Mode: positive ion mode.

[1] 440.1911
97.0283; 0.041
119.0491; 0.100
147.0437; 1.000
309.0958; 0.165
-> Ion formula probably C21H30NO9+. Eluted at 4.5 min.
Peaks:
- 97.0283 C5H5O2+
- 119.0491 C8H7O+
- 147.0437 C9H7O2+
- 309.0958 C15H17O7+
Structure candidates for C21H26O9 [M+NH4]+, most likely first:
- O=C(C=Cc1ccc(O)cc1)OC1C(OC2CC=CCC2O)OC(CO)C(O)C1O 10%
- other 90%

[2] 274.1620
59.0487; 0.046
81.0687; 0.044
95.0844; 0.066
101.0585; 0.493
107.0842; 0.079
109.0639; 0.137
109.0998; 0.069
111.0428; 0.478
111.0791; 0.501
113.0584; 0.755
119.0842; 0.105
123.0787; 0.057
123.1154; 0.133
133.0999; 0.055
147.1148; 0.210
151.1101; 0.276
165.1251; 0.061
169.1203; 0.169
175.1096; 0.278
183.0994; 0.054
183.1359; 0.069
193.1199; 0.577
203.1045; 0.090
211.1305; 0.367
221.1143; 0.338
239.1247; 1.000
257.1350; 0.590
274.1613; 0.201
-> C13H24NO5+; most likely C13H20O5 as [M+NH4]+. No structure assigned. Eluted at 4.6 min.

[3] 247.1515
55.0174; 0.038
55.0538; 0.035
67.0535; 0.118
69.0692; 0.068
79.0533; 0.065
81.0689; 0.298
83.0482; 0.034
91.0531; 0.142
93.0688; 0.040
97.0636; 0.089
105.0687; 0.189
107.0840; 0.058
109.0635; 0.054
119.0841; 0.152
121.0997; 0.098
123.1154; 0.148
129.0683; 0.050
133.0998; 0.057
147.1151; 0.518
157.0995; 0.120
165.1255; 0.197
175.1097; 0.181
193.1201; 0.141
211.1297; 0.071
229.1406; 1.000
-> C12H23O5+; most likely C12H22O5 as [M+H]+. No structure assigned. Eluted at 4.7 min.

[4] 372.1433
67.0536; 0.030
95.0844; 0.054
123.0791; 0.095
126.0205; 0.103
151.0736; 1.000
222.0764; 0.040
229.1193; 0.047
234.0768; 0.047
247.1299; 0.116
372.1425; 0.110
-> C17H26NO6S+; most likely C17H25NO6S as [M+H]+. No structure assigned. Some main peaks are unassigned, so the spectrum may be mixed. Eluted at 4.7 min.

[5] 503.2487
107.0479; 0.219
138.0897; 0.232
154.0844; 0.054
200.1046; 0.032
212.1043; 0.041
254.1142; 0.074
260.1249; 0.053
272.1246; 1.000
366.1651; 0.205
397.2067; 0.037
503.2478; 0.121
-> Ion formula probably C30H35N2O5+. Some main peaks are unassigned, so the spectrum may be mixed. Eluted at 4.8 min.

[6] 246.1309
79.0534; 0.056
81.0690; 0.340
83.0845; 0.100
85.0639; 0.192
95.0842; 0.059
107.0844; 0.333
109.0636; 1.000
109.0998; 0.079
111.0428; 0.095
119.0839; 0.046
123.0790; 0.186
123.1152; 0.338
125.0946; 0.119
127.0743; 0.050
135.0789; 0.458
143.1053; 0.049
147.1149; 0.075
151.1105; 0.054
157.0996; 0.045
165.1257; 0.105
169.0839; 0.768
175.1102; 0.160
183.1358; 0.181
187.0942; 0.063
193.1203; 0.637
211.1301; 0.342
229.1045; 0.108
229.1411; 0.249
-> C11H20NO5+; most likely C11H16O5 as [M+NH4]+. No structure assigned. A better scan would help confirm this. Eluted at 4.8 min.
Peaks:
- 79.0534 C6H7+
- 81.0690 C6H9+
- 83.0845 C6H11+
- 85.0639 C5H9O+
- 95.0842 C7H11+
- 107.0844 C8H11+
- 109.0636 C7H9O+
- 109.0998 C8H13+
- 111.0428 C6H7O2+
- 119.0839 C9H11+
- 123.0790 C8H11O+
- 123.1152 C9H15+
- 125.0946 C8H13O+
- 127.0743 C7H11O2+
- 135.0789 C9H11O+
- 143.1053 C8H15O2+
- 151.1105 C10H15O+

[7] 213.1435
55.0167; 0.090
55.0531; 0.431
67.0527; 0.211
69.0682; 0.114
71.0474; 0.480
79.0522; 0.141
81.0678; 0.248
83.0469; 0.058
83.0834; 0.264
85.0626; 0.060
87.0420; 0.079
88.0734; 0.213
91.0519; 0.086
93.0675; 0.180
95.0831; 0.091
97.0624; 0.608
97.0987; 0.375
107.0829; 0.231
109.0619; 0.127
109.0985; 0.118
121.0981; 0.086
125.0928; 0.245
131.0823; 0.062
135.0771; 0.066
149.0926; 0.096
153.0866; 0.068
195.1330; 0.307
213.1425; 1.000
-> Neutral losses: H2O to 195.1330. Eluted at 4.8 min.

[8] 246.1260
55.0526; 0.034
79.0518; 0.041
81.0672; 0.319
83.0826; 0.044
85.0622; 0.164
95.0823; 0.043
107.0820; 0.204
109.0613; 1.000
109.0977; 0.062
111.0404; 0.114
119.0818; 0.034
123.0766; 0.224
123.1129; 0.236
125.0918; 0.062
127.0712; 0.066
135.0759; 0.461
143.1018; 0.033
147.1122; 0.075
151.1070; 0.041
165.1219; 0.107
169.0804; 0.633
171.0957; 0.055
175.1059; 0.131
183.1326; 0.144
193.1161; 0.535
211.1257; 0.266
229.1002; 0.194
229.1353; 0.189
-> Neutral losses: NH3 to 229.1002. Eluted at 4.8 min.

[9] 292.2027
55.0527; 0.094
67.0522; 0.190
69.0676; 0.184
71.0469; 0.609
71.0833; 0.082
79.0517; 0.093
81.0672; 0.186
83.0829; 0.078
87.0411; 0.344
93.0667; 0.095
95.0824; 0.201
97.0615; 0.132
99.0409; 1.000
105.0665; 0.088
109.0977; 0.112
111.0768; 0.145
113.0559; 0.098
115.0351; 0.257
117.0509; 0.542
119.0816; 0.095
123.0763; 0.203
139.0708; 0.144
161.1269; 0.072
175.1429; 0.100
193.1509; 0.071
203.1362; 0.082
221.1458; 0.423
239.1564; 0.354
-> Fragments with one fitting formula: 55.0527 C4H7+. Eluted at 4.8 min.

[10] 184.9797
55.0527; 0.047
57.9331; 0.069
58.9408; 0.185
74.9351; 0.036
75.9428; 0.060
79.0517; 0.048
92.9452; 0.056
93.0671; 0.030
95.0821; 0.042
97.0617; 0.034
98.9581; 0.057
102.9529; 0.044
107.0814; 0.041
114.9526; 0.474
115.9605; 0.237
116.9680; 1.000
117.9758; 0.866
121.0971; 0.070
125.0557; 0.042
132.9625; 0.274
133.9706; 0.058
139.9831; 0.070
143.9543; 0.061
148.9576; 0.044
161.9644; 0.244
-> Reads as inorganic or metal-containing ion. Eluted at 4.9 min.

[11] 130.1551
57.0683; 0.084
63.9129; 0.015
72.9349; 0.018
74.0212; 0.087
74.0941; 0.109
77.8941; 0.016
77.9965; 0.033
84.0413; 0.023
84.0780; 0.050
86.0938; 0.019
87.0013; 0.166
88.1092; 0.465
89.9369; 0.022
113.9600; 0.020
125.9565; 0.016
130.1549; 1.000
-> Neutral losses: C3H6 to 88.1092. Eluted at 5.0 min.

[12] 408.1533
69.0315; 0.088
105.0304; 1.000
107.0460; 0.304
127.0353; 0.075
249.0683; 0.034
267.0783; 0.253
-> Candidate ion formulas, none certain: C20H21F3N3O3+ (96% of fragment height). Eluted at 5.0 min.

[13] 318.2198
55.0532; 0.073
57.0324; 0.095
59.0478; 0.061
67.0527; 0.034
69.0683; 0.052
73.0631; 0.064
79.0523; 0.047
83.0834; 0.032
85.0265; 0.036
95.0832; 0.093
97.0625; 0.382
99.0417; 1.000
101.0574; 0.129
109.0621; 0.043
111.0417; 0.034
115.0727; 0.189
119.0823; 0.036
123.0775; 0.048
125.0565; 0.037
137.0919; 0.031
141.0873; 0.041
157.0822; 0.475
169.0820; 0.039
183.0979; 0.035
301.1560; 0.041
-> Fragments with one fitting formula: 69.0683 C5H9+, 59.0478 C3H7O+, 57.0324 C3H5O+, 55.0532 C4H7+. Eluted at 5.1 min.

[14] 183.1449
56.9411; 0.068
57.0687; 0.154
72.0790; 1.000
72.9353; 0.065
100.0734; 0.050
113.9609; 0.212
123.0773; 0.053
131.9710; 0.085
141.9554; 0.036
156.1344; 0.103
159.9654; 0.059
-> Neutral losses: HCN to 156.1344. Fragments with one fitting formula: 57.0687 C4H9+. Eluted at 5.2 min.

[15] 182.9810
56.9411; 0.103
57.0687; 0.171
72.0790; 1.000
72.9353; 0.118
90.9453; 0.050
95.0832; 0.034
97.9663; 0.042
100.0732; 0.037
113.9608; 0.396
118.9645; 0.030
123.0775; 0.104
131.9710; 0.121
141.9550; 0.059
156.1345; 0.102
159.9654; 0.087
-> Reads as inorganic or metal-containing ion. A better scan would help confirm this. Eluted at 5.2 min.

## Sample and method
Organism: Mus musculus
Mass spectrometer: Q Exactive
Project: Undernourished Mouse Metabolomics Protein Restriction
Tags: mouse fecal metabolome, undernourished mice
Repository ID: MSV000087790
